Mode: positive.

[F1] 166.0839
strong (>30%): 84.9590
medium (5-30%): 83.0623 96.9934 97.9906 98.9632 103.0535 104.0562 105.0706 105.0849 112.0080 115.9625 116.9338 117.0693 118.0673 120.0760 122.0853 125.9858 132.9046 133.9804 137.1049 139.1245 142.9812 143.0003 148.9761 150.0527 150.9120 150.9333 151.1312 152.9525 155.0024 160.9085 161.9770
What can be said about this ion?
Not annotated. RT 284 s.

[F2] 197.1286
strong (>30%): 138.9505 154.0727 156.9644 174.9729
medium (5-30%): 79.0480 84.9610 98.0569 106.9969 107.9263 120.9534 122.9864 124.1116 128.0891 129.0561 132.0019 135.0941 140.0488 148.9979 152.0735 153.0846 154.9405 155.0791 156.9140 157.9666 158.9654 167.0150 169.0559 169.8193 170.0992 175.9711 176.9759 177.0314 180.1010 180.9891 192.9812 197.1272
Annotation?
Ion formula probably C10H17N2O2+. Much of the strong signal is not assigned to this ion. RT 134 s.

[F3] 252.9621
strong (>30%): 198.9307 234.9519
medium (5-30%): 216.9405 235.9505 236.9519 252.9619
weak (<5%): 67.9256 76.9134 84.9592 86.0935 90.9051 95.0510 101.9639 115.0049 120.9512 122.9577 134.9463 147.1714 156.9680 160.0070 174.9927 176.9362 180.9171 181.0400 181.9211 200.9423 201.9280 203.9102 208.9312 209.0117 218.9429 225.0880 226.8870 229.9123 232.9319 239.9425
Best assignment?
Likely inorganic or metal-containing ion. RT 325 s.

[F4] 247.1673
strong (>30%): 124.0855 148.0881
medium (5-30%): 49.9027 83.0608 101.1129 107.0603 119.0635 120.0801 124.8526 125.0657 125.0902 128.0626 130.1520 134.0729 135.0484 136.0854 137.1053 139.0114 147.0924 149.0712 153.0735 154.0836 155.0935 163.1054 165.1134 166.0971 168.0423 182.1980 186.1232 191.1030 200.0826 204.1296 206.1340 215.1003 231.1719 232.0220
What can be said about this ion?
Ion formula probably C12H19N6+. This spectrum alone may not be enough to confirm it. RT 228 s.

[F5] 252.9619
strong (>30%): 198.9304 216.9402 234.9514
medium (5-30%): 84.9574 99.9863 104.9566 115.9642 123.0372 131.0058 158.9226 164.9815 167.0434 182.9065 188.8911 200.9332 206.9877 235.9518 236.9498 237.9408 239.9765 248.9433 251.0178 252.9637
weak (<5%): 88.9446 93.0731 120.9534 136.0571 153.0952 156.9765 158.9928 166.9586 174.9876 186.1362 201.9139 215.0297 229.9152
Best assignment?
Likely inorganic or metal-containing ion. RT 359 s.

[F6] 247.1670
strong (>30%): 124.0869 [C6H10N3+] 148.0873 [C8H10N3+]
medium (5-30%): 65.0839 83.0592 107.0606 [C6H7N2+] 125.0891 146.8969 149.0862 187.1086 189.1136 [C10H13N4+]
weak (<5%): 100.1057 105.0627 107.0814 108.0670 121.0848 124.0183 124.8299 125.1678 126.0903 134.0911 135.1198 139.0252 146.0620 149.1147 150.0824 154.0759 163.0975 165.1159 166.1177 176.1204 177.1243 188.0807 190.0981 191.1356 230.1479 245.1908
Annotation?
Ion formula probably C12H19N6+. This spectrum alone may not be enough to confirm it. RT 239 s.

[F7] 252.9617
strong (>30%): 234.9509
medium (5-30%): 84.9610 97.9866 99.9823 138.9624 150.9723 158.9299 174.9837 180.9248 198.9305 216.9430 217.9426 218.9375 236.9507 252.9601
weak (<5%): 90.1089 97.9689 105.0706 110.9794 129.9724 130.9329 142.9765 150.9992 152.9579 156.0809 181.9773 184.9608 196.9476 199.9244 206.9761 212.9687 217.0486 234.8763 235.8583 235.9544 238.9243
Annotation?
Likely inorganic or metal-containing ion. RT 104 s.

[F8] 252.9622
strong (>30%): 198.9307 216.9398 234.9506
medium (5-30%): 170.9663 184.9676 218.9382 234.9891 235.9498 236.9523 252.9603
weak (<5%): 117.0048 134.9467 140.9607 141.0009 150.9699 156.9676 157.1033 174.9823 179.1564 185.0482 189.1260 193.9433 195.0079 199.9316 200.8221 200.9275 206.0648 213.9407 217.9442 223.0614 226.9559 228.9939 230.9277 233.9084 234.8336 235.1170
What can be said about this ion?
Likely inorganic or metal-containing ion. RT 114 s.

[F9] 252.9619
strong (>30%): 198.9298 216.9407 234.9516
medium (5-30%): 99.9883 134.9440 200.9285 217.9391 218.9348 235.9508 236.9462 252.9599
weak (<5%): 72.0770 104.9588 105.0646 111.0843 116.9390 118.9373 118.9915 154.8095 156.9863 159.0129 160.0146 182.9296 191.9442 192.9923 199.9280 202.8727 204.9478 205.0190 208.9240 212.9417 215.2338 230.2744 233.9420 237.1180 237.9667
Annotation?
Likely inorganic or metal-containing ion. RT 315 s.

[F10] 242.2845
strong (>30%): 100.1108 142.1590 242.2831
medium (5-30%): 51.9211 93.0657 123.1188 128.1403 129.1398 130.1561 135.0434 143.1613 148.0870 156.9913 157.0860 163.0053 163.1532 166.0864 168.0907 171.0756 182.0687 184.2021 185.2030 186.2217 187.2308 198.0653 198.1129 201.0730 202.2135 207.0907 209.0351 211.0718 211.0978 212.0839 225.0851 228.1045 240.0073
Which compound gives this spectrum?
[M]+ of C16H36N; best candidate, uncertain: Tetrabutylammonium, CCCC[N+](CCCC)(CCCC)CCCC. RT 152 s.

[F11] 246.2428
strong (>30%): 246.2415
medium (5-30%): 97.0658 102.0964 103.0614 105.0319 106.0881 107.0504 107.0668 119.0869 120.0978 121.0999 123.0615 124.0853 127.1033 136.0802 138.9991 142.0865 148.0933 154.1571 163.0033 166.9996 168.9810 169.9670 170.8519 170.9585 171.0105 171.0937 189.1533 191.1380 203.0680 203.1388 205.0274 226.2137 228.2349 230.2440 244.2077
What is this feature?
Ion formula probably C14H32NO2+. RT 147 s.

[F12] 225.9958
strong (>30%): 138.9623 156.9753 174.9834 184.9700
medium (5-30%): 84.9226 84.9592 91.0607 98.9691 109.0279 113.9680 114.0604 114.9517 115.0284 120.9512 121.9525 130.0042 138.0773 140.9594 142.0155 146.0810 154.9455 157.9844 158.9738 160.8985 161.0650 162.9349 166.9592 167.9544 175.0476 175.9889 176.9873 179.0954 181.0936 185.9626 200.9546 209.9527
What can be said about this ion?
Likely inorganic or metal-containing ion. RT 315 s.

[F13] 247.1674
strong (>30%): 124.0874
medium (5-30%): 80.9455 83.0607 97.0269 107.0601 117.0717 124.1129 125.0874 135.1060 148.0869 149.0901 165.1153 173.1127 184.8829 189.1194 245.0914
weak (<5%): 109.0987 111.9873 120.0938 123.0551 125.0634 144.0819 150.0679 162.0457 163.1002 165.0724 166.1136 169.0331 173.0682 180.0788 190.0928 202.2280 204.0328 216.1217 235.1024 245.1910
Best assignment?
Possibly a dimer of the ion at 124.0874. RT 238 s.

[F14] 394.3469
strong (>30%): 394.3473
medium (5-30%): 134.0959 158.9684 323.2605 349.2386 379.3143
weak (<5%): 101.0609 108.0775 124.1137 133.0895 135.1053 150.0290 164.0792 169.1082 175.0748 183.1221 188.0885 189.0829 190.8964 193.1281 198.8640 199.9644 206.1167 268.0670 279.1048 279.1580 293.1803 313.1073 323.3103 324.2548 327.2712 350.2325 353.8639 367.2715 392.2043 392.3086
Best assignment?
Ion formula probably C28H44N+. This spectrum alone may not be enough to confirm it. RT 234 s.

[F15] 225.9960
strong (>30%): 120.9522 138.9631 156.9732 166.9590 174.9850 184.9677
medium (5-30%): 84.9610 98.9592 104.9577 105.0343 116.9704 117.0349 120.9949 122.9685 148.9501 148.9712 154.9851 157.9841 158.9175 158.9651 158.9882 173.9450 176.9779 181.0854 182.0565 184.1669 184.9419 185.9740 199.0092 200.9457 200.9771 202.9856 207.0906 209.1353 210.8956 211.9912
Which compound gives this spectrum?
Likely inorganic or metal-containing ion. RT 337 s.

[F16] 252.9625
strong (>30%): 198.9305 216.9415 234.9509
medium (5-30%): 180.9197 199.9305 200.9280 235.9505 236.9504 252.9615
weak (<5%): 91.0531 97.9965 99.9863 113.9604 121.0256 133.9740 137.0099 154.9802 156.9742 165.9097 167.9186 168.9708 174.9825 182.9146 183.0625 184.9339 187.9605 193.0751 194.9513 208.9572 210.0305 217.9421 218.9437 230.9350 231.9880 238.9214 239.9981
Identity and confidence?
Likely inorganic or metal-containing ion. RT 319 s.

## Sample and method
Mass spectrometer: maXis
Method: C18 reversed phase, positive mode, maXis Impact
Run type: blank
Project: Metabolome vs Metagenome Project
Tags: Bacteria, ISS
MassIVE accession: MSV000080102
